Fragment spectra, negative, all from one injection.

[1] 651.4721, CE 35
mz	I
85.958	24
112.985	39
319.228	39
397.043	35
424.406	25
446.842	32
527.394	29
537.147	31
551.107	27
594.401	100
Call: Tentative composition C33H68N2O8P-. A better scan would help confirm this. The spectrum may be mixed. Retention time: 134 s.

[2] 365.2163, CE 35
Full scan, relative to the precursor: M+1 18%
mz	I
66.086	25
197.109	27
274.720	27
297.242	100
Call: Tentative composition C18H35O5S-. What was isolated is the M+2 isotope of that ion. Estimated probability 0.54. Retention time: 127 s.

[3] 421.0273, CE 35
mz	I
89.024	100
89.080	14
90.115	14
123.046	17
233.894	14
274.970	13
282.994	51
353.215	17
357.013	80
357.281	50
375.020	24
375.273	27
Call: Candidate ion formulas, none certain: C11H19O13P2- 0.19; C19H18BrO6- 0.09. Neutral losses: CH2O2 + H2O to 357.013. The spectrum may be mixed. Retention time: 122 s.

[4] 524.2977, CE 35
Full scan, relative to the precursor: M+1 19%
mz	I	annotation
78.087	12
78.959	14	O3P-
110.006	11
152.995	100	C3H6O5P-
206.148	11
336.384	12
352.423	12
406.084	13
437.265	57	C21H42O7P- (C3H5NO2 lost)
449.409	10
461.718	13
524.298	65	C24H47NO9P- (precursor)
Call: A weak lead: LPS 18:0, C24H48NO9P, [M-H]-. A better scan would help confirm this. Estimated probability 0.67. Retention time: 136 s.

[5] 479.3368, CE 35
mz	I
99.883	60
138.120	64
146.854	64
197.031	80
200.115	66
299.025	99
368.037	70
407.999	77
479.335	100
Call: Tentative composition C28H47O6-. A better scan would help confirm this. Much of the strong signal is not assigned to this ion. Retention time: 126 s.

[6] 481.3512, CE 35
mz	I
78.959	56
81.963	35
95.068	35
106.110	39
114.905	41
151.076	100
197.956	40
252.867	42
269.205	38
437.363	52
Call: Ion formula C28H49O6-; adduct and structure open. A better scan would help confirm this. Much of the strong signal is not assigned to this ion. The spectrum may be mixed. Retention time: 135 s.

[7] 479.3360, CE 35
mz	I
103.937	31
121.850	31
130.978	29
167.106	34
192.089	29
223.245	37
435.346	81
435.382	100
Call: Tentative composition C28H47O6-. A better scan would help confirm this. Much of the strong signal is not assigned to this ion. The spectrum may be mixed. Retention time: 134 s.

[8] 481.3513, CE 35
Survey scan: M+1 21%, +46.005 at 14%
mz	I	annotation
96.959	11
98.019	11
127.848	12
136.052	22
151.076	100	C9H11O2-
351.302	10	C26H39- (C2H10O6 lost)
419.351	39	C27H47O3- (CH2O3 lost)
437.362	30	C27H49O4- (CO2 lost)
481.353	13	C28H49O6- (precursor)
Call: C28H49O6-; most likely C28H50O6 as [M-H]-. No structure assigned. Estimated probability 0.72. Retention time: 132 s.

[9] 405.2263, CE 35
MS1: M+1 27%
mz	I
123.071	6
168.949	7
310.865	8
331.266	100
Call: Tentative composition C23H33O6-. This ion alone may not settle the call. Much of the strong signal is not assigned to this ion. Retention time: 126 s.

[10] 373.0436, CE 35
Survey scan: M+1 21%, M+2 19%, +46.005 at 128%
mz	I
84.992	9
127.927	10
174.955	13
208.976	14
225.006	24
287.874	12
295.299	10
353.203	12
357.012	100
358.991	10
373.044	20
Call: Candidate ion formulas, none certain: C12H13N4O8S- 0.12. Retention time: 130 s.

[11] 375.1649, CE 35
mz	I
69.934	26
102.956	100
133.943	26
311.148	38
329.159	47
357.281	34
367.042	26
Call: Tentative composition C17H27O9-. Much of the strong signal is not assigned to this ion. The spectrum may be mixed. Retention time: 136 s.

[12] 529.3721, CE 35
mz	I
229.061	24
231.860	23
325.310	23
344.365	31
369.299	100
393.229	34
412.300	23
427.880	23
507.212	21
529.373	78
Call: Ion formula C29H53O8-; adduct and structure open. A better scan would help confirm this. Retention time: 129 s.

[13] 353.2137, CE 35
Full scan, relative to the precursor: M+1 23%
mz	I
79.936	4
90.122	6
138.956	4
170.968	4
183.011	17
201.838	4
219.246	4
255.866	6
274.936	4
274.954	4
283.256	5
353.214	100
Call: Tentative composition C20H33O3S-. A better scan would help confirm this. Retention time: 126 s.

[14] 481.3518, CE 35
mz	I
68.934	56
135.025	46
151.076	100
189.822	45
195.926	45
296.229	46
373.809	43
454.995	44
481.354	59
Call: Ion formula C28H49O6-; adduct and structure open. A better scan would help confirm this. Much of the strong signal is not assigned to this ion. The spectrum may be mixed. Retention time: 126 s.

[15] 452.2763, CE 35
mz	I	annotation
67.947	5
78.959	16	O3P-
105.019	5	C3H5O4-
152.995	16	C3H6O5P-
171.005	18	C3H8O6P-
185.800	5
227.952	5
341.816	6
353.252	6
408.822	6
452.277	100	C21H43NO7P- (precursor)
Call: Tentative composition C21H43NO7P-. Estimated probability 0.62. The spectrum may be mixed. Retention time: 123 s.

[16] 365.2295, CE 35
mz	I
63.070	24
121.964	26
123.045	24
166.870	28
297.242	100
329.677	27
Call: Candidate ion formulas, none certain: C21H33O5- 0.09. The spectrum may be mixed. Retention time: 128 s.

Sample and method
Sample origin: Homo sapiens
MS platform: Obitrap ID-X Tribrid
Material: tibial bone
Clinical group: deceased body donor
Method: HILIC, negative ESI, metabolomics
Decomposition stage: Fresh
Time: 2-10 days (fresh, pre-placement)
Project: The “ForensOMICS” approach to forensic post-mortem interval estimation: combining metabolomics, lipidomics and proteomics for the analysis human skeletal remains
